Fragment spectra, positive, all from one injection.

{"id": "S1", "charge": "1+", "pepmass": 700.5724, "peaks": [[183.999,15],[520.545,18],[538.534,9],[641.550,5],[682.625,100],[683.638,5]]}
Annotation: Ion formula probably C40H78NO8+. A better scan would help confirm this. Some main peaks are unassigned, so the spectrum may be mixed. RT 50.9 min.

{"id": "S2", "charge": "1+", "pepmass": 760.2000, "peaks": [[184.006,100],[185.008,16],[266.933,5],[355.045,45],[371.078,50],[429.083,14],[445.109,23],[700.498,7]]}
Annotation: Reads as siloxane background ion. A better scan would help confirm this. RT 51.4 min.

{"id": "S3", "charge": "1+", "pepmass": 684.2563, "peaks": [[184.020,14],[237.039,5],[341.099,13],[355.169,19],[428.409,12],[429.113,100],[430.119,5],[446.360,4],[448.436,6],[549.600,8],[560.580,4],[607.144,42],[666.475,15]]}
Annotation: Reads as siloxane background ion. A better scan would help confirm this. RT 51.5 min.

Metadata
Organism or sample type: Mus musculus
MS platform: LTQ Orbitrap Velos
Preparation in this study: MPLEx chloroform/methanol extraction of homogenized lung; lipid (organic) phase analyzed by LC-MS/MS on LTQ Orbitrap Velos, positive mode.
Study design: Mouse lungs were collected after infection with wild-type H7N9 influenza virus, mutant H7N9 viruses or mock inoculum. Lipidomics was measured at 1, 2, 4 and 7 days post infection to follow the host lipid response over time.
Run details: method: lipidomics LC-MS/MS positive mode, LTQ Orbitrap Velos; material: lung; time: 4 days
Study: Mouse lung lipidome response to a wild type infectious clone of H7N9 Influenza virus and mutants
Keywords: omics, lipidomics, H7N9
